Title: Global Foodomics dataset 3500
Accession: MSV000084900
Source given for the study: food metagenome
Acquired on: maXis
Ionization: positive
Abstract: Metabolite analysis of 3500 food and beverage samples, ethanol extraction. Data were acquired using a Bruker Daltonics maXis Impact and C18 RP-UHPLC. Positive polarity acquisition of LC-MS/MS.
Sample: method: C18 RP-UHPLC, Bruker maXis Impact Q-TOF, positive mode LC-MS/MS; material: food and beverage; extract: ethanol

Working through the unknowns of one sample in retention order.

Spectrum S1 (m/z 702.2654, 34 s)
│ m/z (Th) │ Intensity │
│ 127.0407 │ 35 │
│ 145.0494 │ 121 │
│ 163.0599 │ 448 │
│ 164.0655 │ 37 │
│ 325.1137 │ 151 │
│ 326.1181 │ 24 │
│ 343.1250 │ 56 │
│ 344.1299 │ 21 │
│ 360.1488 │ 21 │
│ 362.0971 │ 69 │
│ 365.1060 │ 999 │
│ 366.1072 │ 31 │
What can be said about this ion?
No confident formula. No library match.

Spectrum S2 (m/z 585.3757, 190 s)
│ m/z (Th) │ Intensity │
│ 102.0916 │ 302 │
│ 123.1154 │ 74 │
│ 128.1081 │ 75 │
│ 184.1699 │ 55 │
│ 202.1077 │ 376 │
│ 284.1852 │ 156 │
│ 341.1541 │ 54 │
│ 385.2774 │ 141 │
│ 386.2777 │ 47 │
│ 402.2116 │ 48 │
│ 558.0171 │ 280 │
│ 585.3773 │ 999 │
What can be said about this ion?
C30H53N2O9+; most likely C30H52N2O9 as [M+H]+. No structure assigned. Estimated probability 0.71.
Peak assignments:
- 102.0916 C5H12NO+
- 128.1081 C7H14NO+
- 184.1699 C11H22NO+
- 202.1077 C9H16NO4+
- 402.2116 C19H32NO8+
- 585.3773 precursor

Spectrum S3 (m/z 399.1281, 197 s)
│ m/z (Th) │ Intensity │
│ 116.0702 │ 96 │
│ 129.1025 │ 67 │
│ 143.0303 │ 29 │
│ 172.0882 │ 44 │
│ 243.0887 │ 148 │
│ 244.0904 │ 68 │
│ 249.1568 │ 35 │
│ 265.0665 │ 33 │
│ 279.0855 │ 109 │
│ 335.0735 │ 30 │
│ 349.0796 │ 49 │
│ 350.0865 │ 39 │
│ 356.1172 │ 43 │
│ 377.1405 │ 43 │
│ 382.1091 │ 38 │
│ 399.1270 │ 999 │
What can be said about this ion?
Likely Riboflavin, Cc1cc2nc3c(=O)[nH]c(=O)nc-3n(CC(O)C(O)C(O)CO)c2cc1C (C17H20N4O6, [M+Na]+). Likely class: Pteridines and derivatives. Estimated probability 0.78.
Candidates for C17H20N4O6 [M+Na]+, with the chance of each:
- Riboflavin, Cc1cc2nc3c(=O)[nH]c(=O)nc-3n(CC(O)C(O)C(O)CO)c2cc1C, p=78%
- Cc1cc(CC(O)C(O)C(O)CO)c2nc3[nH]c(=O)[nH]c(=O)c3nc2c1C, p=4%
- Cc1cc2nc(-c3nnco3)c(=O)n(CC(O)C(O)C(O)CO)c2cc1C, p=4%
- Cc1cc2nc3[nH]c(=O)n(CC(O)C(O)C(O)CO)c(=O)c3nc2cc1C, p=4%
- none of these, p=10%
Peak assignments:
- 116.0702 C5H10NO2+
- 129.1025 C6H13N2O+
- 172.0882 C10H10N3+
- 243.0887 C12H11N4O2+ (piece *n1c2nc(=O)[nH]c(=O)c-2nc2cc(C)c(C)cc21)
- 399.1270 precursor

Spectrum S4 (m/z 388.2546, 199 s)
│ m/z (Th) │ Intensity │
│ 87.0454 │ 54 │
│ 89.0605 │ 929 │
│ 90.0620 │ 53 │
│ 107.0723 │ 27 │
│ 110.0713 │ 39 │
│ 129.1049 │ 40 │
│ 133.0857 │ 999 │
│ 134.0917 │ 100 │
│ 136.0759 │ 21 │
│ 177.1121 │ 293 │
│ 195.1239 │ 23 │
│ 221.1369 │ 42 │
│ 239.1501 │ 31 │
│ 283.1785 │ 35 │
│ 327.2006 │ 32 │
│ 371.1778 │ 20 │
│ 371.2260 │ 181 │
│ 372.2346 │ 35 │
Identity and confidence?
Likely Octaethylene glycol, OCCOCCOCCOCCOCCOCCOCCOCCO (C16H34O9, [M+NH4]+). Estimated probability 0.89.
Candidates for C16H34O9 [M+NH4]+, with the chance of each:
- Octaethylene glycol, OCCOCCOCCOCCOCCOCCOCCOCCO, p=89%
- none of these, p=11%
Peak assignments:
- 89.0605 C4H9O2+ (piece *CCOCCO)
- 133.0857 C6H13O3+ (piece *CCOCCOCCO)
- 177.1121 C8H17O4+ (piece *CCOCCOCCOCCO)

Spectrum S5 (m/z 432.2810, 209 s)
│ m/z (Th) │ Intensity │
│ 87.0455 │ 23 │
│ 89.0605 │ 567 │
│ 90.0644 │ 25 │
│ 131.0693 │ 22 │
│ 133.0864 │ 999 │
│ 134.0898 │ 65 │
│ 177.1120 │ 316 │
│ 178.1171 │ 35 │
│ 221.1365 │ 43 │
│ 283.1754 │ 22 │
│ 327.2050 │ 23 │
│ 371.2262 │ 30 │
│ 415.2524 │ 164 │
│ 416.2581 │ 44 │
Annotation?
Likely Nonaethylene glycol, OCCOCCOCCOCCOCCOCCOCCOCCOCCO (C18H38O10, [M+NH4]+). Estimated probability 0.87.
Candidates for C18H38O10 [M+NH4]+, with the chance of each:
- Nonaethylene glycol, OCCOCCOCCOCCOCCOCCOCCOCCOCCO, p=87%
- none of these, p=13%
Peak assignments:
- 89.0605 C4H9O2+ (piece *CCOCCO)
- 133.0864 C6H13O3+ (piece *CCOCCOCCO)
- 177.1120 C8H17O4+ (piece *CCOCCOCCOCCO)

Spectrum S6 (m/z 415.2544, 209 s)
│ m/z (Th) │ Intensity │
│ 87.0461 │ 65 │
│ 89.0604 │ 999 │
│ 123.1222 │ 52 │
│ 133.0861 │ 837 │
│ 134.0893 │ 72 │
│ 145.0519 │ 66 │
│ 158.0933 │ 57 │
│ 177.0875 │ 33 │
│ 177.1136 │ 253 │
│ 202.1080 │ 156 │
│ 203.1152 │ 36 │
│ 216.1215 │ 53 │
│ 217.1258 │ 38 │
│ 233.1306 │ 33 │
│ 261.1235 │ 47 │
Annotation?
Likely Nonaethylene glycol, OCCOCCOCCOCCOCCOCCOCCOCCOCCO (C18H38O10, [M+H]+). Estimated probability 0.83.
Candidates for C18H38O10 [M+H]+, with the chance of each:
- Nonaethylene glycol, OCCOCCOCCOCCOCCOCCOCCOCCOCCO, p=83%
- none of these, p=17%
Peak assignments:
- 89.0604 C4H9O2+ (piece *CCOCCO)
- 133.0861 C6H13O3+ (piece *CCOCCOCCO)

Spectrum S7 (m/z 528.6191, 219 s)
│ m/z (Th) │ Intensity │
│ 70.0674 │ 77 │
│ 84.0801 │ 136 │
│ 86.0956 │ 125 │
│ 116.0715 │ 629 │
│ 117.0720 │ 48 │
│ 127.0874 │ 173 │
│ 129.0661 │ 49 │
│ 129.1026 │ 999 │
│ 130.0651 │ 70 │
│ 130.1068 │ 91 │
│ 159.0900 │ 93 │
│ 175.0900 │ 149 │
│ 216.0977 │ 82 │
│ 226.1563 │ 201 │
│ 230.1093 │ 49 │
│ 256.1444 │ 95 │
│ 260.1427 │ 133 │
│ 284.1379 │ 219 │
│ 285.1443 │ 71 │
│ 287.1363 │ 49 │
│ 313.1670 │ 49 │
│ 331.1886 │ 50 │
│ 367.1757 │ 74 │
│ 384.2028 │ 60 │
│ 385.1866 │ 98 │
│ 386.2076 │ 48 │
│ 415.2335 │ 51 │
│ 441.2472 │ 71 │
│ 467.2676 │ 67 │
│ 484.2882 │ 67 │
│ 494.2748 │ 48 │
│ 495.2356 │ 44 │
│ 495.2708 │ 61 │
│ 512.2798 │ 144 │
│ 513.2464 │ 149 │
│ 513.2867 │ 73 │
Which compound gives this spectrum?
Low-mass fragments fit 130.0651 C9H8N+, 129.1026 C6H13N2O+, 127.0874 C6H11N2O+. No confident formula. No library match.

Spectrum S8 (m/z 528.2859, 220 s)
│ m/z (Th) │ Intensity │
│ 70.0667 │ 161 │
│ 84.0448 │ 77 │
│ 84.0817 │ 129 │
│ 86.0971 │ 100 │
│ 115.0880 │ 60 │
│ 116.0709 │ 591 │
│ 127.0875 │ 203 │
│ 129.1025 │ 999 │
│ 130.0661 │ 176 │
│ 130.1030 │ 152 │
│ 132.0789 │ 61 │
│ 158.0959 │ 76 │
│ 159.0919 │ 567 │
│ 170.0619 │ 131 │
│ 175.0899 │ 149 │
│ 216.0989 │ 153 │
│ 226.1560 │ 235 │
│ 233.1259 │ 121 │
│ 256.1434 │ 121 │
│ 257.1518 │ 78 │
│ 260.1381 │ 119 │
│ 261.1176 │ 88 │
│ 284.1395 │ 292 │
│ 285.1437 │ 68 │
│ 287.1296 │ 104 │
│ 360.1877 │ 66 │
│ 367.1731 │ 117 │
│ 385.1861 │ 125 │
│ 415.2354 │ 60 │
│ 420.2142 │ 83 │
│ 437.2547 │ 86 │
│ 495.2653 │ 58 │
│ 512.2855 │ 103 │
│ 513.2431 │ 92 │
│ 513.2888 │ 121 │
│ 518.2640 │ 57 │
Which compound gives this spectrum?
Low-mass fragments fit 159.0919 C10H11N2+, 129.1025 C6H13N2O+, 116.0709 C5H10NO2+, 86.0971 C5H12N+, 84.0448 C4H6NO+. No confident formula. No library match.

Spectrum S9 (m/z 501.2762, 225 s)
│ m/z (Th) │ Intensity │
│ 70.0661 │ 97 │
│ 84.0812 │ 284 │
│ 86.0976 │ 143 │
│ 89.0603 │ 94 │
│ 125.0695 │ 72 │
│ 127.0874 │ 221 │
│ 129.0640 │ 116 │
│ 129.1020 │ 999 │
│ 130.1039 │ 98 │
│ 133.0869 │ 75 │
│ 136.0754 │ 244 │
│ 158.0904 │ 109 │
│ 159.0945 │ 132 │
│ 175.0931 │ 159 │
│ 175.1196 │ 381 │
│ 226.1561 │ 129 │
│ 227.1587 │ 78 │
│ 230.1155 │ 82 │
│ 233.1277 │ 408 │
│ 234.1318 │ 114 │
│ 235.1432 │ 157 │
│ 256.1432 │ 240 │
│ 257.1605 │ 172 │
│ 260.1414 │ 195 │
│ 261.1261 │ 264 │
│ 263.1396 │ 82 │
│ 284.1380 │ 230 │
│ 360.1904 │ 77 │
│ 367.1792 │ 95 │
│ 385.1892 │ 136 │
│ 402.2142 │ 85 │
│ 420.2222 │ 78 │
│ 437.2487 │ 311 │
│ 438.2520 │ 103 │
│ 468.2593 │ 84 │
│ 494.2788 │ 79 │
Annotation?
Low-mass fragments fit 127.0874 C6H11N2O+, 89.0603 C4H9O2+, 84.0812 C5H10N+. No confident formula. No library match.

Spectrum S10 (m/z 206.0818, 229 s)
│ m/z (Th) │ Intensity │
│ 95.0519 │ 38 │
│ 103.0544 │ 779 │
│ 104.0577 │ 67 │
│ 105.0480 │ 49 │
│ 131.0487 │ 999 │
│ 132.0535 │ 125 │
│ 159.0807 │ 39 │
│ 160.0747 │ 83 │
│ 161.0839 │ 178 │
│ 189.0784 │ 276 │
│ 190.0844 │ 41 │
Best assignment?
Best ion formula, uncertain: C11H12NO3+. The call may need more than this one scan. Estimated probability 0.65.
Candidates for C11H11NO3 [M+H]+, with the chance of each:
- N-Cinnamoylglycine, O=C(O)CNC(=O)C=Cc1ccccc1, p=24%
- none of these, p=76%
Peak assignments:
- 103.0544 C8H7+
- 131.0487 C9H7O+ (C2H5NO2 lost)
- 161.0839 C10H11NO+•
- 189.0784 C11H11NO2+•

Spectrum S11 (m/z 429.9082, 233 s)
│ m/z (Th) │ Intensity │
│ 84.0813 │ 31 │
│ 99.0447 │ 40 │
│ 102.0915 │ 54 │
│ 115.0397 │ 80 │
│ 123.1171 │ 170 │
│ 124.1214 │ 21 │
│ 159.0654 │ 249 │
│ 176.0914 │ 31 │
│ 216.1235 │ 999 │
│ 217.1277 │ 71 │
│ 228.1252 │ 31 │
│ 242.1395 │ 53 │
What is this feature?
Low-mass fragments fit 159.0654 C7H11O4+, 123.1171 C9H15+, 115.0397 C5H7O3+, 102.0915 C5H12NO+. No confident formula. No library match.

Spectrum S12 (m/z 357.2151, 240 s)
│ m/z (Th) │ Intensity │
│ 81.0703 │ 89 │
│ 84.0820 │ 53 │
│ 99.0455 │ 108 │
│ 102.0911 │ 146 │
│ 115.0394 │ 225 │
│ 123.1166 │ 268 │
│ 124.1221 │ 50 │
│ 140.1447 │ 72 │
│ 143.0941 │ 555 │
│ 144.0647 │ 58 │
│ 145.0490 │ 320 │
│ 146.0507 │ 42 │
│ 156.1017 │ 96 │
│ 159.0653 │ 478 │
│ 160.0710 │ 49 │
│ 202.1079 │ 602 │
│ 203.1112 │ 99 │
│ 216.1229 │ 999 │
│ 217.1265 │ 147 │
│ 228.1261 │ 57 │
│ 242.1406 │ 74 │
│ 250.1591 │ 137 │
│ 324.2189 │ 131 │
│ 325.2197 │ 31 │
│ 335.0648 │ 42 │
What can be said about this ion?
Reads as magnesium adduct ion (MgC17H34N2O2Cl+). Estimated probability 0.51.

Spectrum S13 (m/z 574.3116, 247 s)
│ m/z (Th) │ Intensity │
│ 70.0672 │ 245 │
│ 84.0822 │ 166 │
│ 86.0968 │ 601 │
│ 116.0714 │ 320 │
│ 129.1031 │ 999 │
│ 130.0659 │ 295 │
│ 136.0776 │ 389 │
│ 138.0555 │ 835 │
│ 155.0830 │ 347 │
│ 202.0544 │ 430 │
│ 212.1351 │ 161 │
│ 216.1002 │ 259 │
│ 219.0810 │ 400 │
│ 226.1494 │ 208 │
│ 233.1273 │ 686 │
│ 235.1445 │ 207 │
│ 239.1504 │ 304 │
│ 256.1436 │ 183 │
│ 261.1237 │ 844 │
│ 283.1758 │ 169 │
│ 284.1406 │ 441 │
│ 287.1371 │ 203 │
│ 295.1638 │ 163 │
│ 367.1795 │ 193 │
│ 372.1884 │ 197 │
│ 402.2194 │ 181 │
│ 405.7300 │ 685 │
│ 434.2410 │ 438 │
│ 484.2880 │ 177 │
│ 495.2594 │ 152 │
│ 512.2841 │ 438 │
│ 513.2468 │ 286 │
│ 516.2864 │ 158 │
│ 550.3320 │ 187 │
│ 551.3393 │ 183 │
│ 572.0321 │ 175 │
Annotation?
Low-mass fragments fit 138.0555 C7H8NO2+, 130.0659 C9H8N+, 116.0714 C5H10NO2+, 86.0968 C5H12N+. No confident formula. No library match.

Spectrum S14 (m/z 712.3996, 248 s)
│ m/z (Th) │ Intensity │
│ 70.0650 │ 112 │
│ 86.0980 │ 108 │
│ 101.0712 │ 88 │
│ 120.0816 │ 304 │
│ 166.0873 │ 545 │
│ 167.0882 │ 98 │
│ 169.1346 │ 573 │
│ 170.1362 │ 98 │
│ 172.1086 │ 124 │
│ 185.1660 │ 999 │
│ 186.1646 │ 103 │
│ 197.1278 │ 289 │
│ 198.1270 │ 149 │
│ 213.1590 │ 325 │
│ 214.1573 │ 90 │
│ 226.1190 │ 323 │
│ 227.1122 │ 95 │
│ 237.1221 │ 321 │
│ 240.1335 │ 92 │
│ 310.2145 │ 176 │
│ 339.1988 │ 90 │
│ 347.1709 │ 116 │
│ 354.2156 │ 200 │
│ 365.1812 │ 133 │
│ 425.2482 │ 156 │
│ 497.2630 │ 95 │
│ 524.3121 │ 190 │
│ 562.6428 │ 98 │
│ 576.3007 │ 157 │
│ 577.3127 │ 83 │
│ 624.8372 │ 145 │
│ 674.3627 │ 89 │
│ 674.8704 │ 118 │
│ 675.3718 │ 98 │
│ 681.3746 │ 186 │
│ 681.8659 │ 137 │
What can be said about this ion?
Low-mass fragments fit 172.1086 C7H14N3O2+, 120.0816 C8H10N+, 101.0712 C4H9N2O+, 70.0650 C4H8N+. No confident formula. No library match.

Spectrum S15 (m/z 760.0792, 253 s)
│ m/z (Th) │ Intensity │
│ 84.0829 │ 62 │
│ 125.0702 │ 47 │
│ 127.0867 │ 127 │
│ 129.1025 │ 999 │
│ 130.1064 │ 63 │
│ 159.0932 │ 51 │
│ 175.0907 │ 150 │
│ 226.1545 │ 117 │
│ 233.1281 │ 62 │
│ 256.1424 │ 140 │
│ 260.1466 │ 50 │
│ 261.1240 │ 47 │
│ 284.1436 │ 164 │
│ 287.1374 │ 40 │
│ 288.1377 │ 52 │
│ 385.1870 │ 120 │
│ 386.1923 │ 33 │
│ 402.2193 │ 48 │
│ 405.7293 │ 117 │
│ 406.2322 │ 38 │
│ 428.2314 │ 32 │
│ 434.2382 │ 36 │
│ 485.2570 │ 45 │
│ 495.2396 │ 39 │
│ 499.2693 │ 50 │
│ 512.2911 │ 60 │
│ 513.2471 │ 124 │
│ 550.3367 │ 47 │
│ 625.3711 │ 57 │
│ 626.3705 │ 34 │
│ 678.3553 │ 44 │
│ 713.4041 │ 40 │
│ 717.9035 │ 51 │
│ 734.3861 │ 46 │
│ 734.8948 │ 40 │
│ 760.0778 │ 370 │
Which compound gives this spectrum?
Low-mass fragments fit 129.1025 C6H13N2O+, 127.0867 C6H11N2O+. No confident formula. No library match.

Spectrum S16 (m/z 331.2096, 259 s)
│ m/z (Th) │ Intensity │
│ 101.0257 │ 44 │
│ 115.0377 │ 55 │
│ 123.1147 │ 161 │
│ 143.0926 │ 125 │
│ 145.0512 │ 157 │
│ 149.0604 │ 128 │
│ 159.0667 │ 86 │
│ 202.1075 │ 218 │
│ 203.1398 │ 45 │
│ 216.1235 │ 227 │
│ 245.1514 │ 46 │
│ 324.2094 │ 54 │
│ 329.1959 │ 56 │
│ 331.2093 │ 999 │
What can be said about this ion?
Low-mass fragments fit 143.0926 C5H11N4O+. No confident formula. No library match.
